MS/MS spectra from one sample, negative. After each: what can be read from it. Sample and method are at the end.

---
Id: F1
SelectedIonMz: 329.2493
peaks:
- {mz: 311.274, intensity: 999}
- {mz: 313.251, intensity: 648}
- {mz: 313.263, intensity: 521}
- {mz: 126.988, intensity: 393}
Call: Ion formula probably C22H33O2-. This scan alone may not settle the call. The spectrum may be mixed. Observed at 8.6 min.

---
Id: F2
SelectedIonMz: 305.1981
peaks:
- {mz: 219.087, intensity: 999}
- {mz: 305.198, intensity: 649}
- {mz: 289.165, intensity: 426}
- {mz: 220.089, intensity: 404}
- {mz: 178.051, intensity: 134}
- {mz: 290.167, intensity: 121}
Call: Ion formula probably C15H29O6-. This scan alone may not settle the call. Estimated probability 0.79. Observed at 8.7 min.
Peak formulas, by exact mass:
219.087 C9H15O6- loss of C6H14
289.165 C14H25O6- loss of CH4
305.198 C15H29O6- (precursor)

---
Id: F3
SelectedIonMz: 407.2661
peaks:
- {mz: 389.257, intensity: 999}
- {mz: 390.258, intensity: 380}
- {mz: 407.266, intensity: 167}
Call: Ion formula probably C20H39O8-. This scan alone may not settle the call. Observed at 8.7 min.

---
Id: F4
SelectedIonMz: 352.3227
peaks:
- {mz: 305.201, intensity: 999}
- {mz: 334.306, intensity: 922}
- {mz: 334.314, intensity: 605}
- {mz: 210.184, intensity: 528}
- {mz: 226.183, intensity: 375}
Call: Ion formula C22H42NO2-; adduct and structure open. This scan alone may not settle the call. Observed at 8.8 min.

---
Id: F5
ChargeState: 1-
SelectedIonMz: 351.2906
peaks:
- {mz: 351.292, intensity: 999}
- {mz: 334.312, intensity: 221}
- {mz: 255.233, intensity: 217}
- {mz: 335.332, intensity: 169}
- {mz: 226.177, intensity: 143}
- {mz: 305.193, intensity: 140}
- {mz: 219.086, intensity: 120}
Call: Ion formula probably C22H39O3-. Observed at 8.8 min.

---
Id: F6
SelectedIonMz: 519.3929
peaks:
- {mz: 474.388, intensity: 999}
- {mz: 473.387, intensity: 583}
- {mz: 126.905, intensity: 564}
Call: Ion formula C28H55O8-; adduct and structure open. This scan alone may not settle the call. Observed at 8.8 min.

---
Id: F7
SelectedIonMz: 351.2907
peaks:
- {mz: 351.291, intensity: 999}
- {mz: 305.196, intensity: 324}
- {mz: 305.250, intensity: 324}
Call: Ion formula probably C22H39O3-. This scan alone may not settle the call. Estimated probability 0.80. Observed at 8.8 min.
Peak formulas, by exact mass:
305.250 C20H33O2- loss of C2H6O
351.291 C22H39O3- (precursor)

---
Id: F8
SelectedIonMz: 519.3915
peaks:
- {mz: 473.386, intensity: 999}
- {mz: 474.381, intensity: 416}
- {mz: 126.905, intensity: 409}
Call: Ion formula probably C28H55O8-. Estimated probability 0.60. Observed at 8.8 min.
Peak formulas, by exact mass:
473.386 C27H53O6- loss of CH2O2

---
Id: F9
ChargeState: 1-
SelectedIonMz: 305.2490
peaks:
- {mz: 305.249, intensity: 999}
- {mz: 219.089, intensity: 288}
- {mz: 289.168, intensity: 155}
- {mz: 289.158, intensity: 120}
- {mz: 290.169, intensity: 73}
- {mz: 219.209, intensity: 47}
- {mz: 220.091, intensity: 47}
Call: Ion formula probably C20H33O2-. This scan alone may not settle the call. Observed at 8.9 min.

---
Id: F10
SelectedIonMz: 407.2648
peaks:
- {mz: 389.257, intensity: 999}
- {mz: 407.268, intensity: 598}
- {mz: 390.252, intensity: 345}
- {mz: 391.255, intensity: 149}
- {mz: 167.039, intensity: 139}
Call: Ion formula probably C20H39O8-. This scan alone may not settle the call. Observed at 8.9 min.

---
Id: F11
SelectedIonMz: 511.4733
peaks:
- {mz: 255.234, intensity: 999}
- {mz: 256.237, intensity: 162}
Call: Ion formula C32H63O4-; adduct and structure open. Estimated probability 0.99. Observed at 9.0 min.
Peak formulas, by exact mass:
255.234 C16H31O2-

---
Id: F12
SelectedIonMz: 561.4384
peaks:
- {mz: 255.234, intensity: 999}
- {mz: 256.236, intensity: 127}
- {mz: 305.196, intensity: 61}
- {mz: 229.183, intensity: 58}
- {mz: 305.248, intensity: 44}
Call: Candidate ion formulas, none certain: C31H61O8- (score 0.78, explains 60%). Under C31H61O8-: main product ions: 305.248 C20H33O2-, 305.196 C15H29O6-, 255.234 C16H31O2-. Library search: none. Observed at 9.0 min.

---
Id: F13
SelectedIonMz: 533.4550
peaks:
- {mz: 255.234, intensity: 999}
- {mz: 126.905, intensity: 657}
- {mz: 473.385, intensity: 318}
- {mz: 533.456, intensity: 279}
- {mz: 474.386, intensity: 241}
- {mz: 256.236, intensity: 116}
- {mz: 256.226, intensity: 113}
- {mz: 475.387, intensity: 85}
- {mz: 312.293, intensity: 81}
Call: Ion formula C32H62NaO4-; adduct and structure open. Another ion of the same compound would help confirm this. Some main peaks are unassigned, so the spectrum may be mixed. The spectrum may be mixed. Observed at 9.0 min.

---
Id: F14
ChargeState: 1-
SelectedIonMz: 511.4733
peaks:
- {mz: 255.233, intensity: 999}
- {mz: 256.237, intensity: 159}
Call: Ion formula C32H63O4-; adduct and structure open. Estimated probability 0.99. Observed at 9.0 min.
Peak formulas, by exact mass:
255.233 C16H31O2-

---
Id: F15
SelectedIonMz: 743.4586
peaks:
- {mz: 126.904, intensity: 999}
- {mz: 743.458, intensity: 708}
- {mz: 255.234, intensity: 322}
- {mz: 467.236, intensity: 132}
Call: Ion formula probably C39H67O13-. This scan alone may not settle the call. Some main peaks are unassigned, so the spectrum may be mixed. Observed at 9.0 min.

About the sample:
Organism or sample type: Asparagopsis taxiformis
Instrument: Bruker timsTOF
Study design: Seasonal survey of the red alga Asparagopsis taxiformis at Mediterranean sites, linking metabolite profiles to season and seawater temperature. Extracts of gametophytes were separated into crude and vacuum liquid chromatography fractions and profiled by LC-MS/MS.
Time: Winter
Material: gametophyte thalli
Sampling year: 2021
Extract: crude extract
Sample metadata: chromatography: Reversed phase; Phenomenex Kinetex C18 (50 x 2.1mm,1.7um)
Study: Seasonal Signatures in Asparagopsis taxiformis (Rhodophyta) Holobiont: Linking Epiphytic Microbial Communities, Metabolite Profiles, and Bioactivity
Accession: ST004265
